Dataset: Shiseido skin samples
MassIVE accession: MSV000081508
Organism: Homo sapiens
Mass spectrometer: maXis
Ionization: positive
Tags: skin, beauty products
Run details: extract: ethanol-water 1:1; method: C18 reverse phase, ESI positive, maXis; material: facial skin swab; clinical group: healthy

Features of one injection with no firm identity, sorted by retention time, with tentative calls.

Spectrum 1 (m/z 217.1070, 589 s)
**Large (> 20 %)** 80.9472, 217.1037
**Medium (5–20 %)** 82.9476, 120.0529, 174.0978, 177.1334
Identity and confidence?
Likely inorganic or metal-containing ion. A better scan would help confirm this.

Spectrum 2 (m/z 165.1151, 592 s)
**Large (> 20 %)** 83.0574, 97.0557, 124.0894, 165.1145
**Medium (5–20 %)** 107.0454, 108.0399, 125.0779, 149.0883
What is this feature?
Best ion formula, uncertain: C8H13N4+. A better scan would help confirm this.

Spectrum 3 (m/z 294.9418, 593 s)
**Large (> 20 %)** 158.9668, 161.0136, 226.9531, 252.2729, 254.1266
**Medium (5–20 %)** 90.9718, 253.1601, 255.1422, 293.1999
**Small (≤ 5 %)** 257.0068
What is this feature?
Reads as salt cluster ion (C4H4O8Na5+). A better scan would help confirm this.

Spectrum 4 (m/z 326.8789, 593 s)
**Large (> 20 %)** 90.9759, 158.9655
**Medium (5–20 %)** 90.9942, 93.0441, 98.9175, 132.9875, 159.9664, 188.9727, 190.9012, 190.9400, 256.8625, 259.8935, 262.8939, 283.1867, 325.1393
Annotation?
Reads as salt cluster ion (C2H4O4Cl2F3Na3K+). A better scan would help confirm this.

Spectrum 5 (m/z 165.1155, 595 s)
**Large (> 20 %)** 80.9507, 165.1137 [C8H13N4+ precursor]
**Medium (5–20 %)** 107.0597 [C6H7N2+ loss of C2H6N2], 124.0854 [C6H10N3+ loss of C2H3N], 138.1065, 147.0527, 148.0867 [C8H10N3+ loss of NH3]
Annotation?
Best ion formula, uncertain: C8H13N4+. A better scan would help confirm this.

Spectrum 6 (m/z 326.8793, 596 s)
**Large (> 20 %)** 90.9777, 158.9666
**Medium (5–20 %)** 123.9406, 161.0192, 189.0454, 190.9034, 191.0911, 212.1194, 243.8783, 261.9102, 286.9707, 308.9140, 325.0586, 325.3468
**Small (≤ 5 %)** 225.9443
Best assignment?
Reads as salt cluster ion (C2H4O4Cl2F3Na3K+). A better scan would help confirm this.

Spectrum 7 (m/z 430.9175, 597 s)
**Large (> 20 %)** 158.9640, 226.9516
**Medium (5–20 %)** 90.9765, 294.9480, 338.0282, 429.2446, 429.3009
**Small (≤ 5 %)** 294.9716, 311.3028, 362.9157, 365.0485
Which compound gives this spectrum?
Likely inorganic or metal-containing ion.

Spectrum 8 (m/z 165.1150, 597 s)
**Large (> 20 %)** 124.0858 [C6H10N3+ loss of C2H3N], 165.1121 [C8H13N4+ precursor]
**Medium (5–20 %)** 125.0814 [C5H9N4+ loss of C3H4], 126.0761, 147.0906, 148.0887 [C8H10N3+ loss of NH3], 149.0809 [C7H9N4+ loss of CH4]
**Small (≤ 5 %)** 121.0856
Best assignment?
Best ion formula, uncertain: C8H13N4+. A better scan would help confirm this.

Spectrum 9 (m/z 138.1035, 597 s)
**Large (> 20 %)** 138.1023 [C7H12N3+ precursor]
**Medium (5–20 %)** 97.0759 [C5H9N2+ loss of C2H3N], 116.0707, 120.0527
**Small (≤ 5 %)** 106.0440, 109.0749 [C6H9N2+ loss of CH3N]
What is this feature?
Best ion formula, uncertain: C7H12N3+.
